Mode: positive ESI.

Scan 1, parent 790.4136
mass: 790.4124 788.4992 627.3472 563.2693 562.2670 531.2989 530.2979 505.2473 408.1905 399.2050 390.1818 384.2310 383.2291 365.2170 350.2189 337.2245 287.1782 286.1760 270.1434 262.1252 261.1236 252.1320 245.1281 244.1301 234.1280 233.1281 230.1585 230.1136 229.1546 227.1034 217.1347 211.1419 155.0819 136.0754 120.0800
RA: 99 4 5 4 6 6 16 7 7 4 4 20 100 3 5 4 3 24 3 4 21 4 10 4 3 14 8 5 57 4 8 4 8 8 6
assignment: [precursor] - - - [C30H36N5O6+] - - - - - - - - - - - - - - - [C14H17N2O3+] [C12H18N3O3+] [C14H17N2O2+] - - [C13H17N2O2+] - - [C11H21N2O3+] - - - [C7H11N2O2+] [C8H10NO+] [C8H10N+]
What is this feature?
[M+H]+ of C41H55N7O9; probably CCC(C)C(NC(=O)C1CCCN1C(=O)CNC(=O)C1CCCN1C(=O)C(Cc1ccccc1)NC(=O)C1CCCN1C(=O)C(N)Cc1ccc(O)cc1)C(=O)O or a near isomer. RT 4.8 min.
Ranked candidates for C41H55N7O9 [M+H]+: CCC(C)C(NC(=O)C1CCCN1C(=O)CNC(=O)C1CCCN1C(=O)C(Cc1ccccc1)NC(=O)C1CCCN1C(=O)C(N)Cc1ccc(O)cc1)C(=O)O, p=0.71 | other, p=0.29

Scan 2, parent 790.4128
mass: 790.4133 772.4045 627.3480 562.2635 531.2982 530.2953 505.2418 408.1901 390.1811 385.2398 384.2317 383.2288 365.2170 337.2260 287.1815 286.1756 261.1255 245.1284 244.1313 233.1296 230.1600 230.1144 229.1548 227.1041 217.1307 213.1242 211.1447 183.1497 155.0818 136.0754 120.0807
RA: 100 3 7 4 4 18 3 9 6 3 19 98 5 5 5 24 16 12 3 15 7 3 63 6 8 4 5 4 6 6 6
assignment: [precursor] - - - - - - - - - - - - [C22H29N2O+] - - [C19H17O+] [C14H17N2O2+] - [C18H17+] - - [C11H21N2O3+] - - - [C11H19N2O2+] - [C7H11N2O2+] [C8H10NO+] [C8H10N+]
Best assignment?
[M+H]+ of C41H55N7O9; probably CCC(C)C(NC(=O)C1CCCN1C(=O)CNC(=O)C1CCCN1C(=O)C(Cc1ccccc1)NC(=O)C1CCCN1C(=O)C(N)Cc1ccc(O)cc1)C(=O)O or a near isomer. RT 4.8 min.
Ranked candidates for C41H55N7O9 [M+H]+: CCC(C)C(NC(=O)C1CCCN1C(=O)CNC(=O)C1CCCN1C(=O)C(Cc1ccccc1)NC(=O)C1CCCN1C(=O)C(N)Cc1ccc(O)cc1)C(=O)O, p=0.71 | other, p=0.29

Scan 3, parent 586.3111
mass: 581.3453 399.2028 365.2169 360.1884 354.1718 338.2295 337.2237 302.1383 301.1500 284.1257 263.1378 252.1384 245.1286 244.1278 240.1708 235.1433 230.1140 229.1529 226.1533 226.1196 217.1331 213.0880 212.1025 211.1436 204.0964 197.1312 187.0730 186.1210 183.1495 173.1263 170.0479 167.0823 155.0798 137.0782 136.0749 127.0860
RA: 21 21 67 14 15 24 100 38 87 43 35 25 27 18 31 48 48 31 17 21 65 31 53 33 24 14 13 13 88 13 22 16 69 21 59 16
assignment: - - - - [C14H28NO9+] - [C17H29N4O3+] - - [C17H18NO3+] [C14H19N2O3+] [C17H18NO+] [C14H17N2O2+] [C10H18N3O4+] - [C13H19N2O2+] - [C11H21N2O3+] [C11H20N3O2+] - [C13H17N2O+] - [C9H14N3O3+] [C11H19N2O2+] [C7H14N3O4+] [C15H17+] - - [C10H19N2O+] - - - [C7H11N2O2+] - [C8H10NO+] [C6H11N2O+]
What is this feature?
Ion formula probably C26H44N5O10+. This spectrum alone may not be enough to confirm it. RT 4.8 min.

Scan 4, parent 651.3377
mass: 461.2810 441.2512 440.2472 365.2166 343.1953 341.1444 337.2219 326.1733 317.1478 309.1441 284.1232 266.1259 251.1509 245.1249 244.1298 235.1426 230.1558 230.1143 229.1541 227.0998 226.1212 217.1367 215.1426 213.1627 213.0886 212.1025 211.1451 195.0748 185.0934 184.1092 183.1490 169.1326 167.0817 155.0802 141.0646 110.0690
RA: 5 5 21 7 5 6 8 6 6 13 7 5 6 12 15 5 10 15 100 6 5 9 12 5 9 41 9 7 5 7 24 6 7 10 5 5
assignment: - - - - - - - [C20H24NO3+] - - [C12H18N3O5+] - - - - [C13H19N2O2+] - - [C11H21N2O3+] - [C15H16NO+] - [C15H19O+] [C16H21+] - [C9H14N3O3+] - [C9H11N2O3+] - - [C10H19N2O+] [C9H17N2O+] [C8H11N2O2+] [C7H11N2O2+] [C6H9N2O2+] -
Which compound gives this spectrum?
C30H47N6O10+; most likely C30H46N6O10 as [M+H]+. No structure assigned. This scan alone may not settle the call. RT 4.9 min.

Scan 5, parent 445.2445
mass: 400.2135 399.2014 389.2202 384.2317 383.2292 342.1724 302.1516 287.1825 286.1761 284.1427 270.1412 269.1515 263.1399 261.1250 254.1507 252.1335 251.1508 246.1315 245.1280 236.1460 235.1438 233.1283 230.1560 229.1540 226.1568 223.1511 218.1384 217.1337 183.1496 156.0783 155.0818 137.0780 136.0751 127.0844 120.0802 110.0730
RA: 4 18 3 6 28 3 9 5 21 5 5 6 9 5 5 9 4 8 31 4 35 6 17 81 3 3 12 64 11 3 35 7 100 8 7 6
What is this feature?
Mass differences fit C2H6O to 399.2014. Low-mass fragments fit 120.0802 C8H10N+. Formula candidates: C23H33N4O5+ (score 0.12, explains 92%). RT 4.9 min.

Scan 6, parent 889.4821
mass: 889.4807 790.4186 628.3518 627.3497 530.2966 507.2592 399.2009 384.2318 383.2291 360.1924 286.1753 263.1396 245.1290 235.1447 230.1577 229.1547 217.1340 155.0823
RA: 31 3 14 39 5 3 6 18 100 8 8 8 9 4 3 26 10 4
assignment: [precursor] - - - - - - - - - - - - - - [C11H21N2O3+] [C13H17N2O+] -
What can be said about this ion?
Tentatively CCC(C)C(NC(=O)C1CCCN1C(=O)CNC(=O)C1CCCN1C(=O)C(Cc1ccccc1)NC(=O)C1CCCN1C(=O)C(Cc1ccc(O)cc1)NC(=O)C(N)C(C)C)C(=O)O or a related isomer (C46H64N8O10, [M+H]+). Class: Carboxylic acids and derivatives. RT 4.9 min.
Ranked candidates for C46H64N8O10 [M+H]+: CCC(C)C(NC(=O)C1CCCN1C(=O)CNC(=O)C1CCCN1C(=O)C(Cc1ccccc1)NC(=O)C1CCCN1C(=O)C(Cc1ccc(O)cc1)NC(=O)C(N)C(C)C)C(=O)O, p=0.38 | other, p=0.62

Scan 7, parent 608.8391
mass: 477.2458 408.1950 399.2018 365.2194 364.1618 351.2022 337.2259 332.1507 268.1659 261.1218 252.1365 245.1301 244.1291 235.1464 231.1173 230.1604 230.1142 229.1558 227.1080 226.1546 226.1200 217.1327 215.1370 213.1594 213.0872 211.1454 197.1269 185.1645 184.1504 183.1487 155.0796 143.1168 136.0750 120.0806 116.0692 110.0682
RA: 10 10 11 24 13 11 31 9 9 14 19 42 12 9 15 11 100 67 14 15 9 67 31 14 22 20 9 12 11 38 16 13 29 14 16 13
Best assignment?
Low-mass fragments fit 120.0806 C8H10N+, 116.0692 C5H10NO2+. RT 4.9 min.

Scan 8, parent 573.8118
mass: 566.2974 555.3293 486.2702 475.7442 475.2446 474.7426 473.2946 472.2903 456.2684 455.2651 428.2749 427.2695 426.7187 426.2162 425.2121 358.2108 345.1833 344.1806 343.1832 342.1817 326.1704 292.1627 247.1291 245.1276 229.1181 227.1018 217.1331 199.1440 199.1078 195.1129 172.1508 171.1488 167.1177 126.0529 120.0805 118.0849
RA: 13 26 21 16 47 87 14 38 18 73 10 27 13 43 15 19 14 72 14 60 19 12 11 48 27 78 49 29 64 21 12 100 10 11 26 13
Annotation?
Low-mass fragments fit 120.0805 C8H10N+, 118.0849 C5H12NO2+. Possible markers: 120.0805 (phenylalanine immonium). RT 5.0 min.

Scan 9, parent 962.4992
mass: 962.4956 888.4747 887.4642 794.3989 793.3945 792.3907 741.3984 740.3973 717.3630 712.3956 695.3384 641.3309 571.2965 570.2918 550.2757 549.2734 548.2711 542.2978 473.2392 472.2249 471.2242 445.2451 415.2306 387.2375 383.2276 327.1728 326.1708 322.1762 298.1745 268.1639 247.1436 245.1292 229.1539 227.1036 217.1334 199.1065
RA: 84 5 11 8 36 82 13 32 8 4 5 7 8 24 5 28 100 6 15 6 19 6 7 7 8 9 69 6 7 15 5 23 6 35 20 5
assignment: [precursor] - [C46H63N8O10+] - - - - - - - - - - - - - - - - - - - - - - - - - - [C13H22N3O3+] [C14H19N2O2+] - [C11H21N2O3+] - [C13H17N2O+] [C9H15N2O3+]
Which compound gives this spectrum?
C48H68N9O12+; most likely C48H67N9O12 as [M+H]+. No structure assigned. Class: Carboxylic acids and derivatives. RT 5.0 min.
Ranked candidates for C48H67N9O12 [M+H]+: CC(NC(=O)C(N)C(C)C)C(=O)N1CCCC1C(=O)NC(Cc1ccccc1)C(=O)N1CCCC1C(=O)NC(CCC(=O)O)C(=O)NC(C(=O)NC(Cc1ccccc1)C(=O)NCC(=O)O)C(C)C (in silico), p=0.14 | other, p=0.86

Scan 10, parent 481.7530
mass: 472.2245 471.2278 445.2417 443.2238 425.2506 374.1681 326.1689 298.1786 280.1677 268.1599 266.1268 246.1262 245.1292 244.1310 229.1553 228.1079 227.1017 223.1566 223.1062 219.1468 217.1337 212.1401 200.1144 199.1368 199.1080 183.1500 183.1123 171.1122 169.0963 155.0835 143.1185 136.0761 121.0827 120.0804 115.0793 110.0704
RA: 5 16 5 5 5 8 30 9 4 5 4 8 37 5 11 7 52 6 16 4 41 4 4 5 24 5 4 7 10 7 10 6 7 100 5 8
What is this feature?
Low-mass fragments fit 143.1185 C7H15N2O+, 136.0761 C8H10NO+, 120.0804 C8H10N+. Possible markers: 120.0804 (phenylalanine immonium). RT 5.0 min.

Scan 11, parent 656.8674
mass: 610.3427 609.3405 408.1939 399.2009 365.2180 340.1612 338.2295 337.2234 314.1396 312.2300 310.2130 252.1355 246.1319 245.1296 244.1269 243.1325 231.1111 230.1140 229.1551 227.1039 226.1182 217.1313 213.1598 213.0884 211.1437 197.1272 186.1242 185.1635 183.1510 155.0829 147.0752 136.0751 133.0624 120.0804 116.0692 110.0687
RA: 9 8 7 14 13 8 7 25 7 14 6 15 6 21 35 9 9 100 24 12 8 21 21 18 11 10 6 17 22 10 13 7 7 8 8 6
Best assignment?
Low-mass fragments fit 120.0804 C8H10N+, 116.0692 C5H10NO2+. RT 5.1 min.

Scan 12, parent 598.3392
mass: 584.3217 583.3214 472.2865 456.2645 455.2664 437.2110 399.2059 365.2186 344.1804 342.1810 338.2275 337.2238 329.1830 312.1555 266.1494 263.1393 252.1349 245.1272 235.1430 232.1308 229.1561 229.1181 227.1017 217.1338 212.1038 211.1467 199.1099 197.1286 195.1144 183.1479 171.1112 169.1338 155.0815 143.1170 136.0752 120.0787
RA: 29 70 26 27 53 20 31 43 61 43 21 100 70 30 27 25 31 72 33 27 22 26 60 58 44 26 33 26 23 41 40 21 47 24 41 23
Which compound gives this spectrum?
Low-mass fragments fit 169.1338 C9H17N2O+. RT 5.1 min.

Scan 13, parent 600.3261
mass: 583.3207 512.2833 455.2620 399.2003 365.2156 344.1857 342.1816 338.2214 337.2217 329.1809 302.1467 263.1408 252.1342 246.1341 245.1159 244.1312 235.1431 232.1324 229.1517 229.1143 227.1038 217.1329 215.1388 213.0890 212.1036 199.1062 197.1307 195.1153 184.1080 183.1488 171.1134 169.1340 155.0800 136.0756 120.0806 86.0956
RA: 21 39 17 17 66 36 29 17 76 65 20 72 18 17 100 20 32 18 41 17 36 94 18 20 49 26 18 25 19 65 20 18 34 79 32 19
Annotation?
Low-mass fragments fit 169.1340 C9H17N2O+, 120.0806 C8H10N+, 86.0956 C5H12N+. Possible markers: 120.0806 (phenylalanine immonium), 86.0956 (leucine or isoleucine immonium). RT 5.2 min.

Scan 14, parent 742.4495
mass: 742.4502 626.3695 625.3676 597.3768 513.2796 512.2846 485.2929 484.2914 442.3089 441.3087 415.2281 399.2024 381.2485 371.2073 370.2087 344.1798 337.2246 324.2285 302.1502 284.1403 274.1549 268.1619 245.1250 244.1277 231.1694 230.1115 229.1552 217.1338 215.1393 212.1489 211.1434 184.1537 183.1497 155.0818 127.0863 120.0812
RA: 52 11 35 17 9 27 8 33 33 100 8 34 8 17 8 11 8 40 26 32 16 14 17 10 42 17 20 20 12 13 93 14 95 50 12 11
assignment: [precursor] - - - - - - - - - - - - - - - - - - - - - - - [C11H23N2O3+] [C9H16N3O4+] [C11H21N2O3+] [C13H17N2O+] [C10H19N2O3+] - [C11H19N2O2+] - [C10H19N2O+] [C7H11N2O2+] [C6H11N2O+] [C8H10N+]
Annotation?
Tentatively CCC(C)C(NC(=O)C(NC(=O)C1CCCN1C(=O)C(Cc1ccccc1)NC(=O)C1CCCN1C(=O)CN)C(C)CC)C(=O)NC(C(=O)O)C(C)C or a related isomer (C38H59N7O8, [M+H]+). Class: Polypeptides. RT 5.2 min.
Ranked candidates for C38H59N7O8 [M+H]+: CCC(C)C(NC(=O)C(NC(=O)C1CCCN1C(=O)C(Cc1ccccc1)NC(=O)C1CCCN1C(=O)CN)C(C)CC)C(=O)NC(C(=O)O)C(C)C, p=0.42 | CCC(C)C(NC(=O)C1CCCN1C(=O)C(Cc1ccccc1)NC(=O)C1CCCN1C(=O)CN)C(=O)NC(CC(C)C)C(=O)NC(C(=O)O)C(C)C, p=0.12 | other, p=0.46

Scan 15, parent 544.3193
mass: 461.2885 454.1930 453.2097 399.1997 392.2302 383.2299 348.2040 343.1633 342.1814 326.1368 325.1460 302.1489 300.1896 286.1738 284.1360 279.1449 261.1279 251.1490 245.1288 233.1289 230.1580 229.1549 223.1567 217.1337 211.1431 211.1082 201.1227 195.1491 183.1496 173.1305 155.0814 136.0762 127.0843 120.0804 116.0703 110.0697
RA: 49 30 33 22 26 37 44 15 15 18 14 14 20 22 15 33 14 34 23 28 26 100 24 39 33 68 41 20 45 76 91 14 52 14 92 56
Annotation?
Low-mass fragments fit 136.0762 C8H10NO+, 120.0804 C8H10N+, 116.0703 C5H10NO2+. RT 5.3 min.

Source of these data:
Organism: Staphylococcus aureus
Acquired on: impact
Sample: method: positive polarity, MS2; strain: LAC; medium: CA-MHB; time: 0.5 h
Project: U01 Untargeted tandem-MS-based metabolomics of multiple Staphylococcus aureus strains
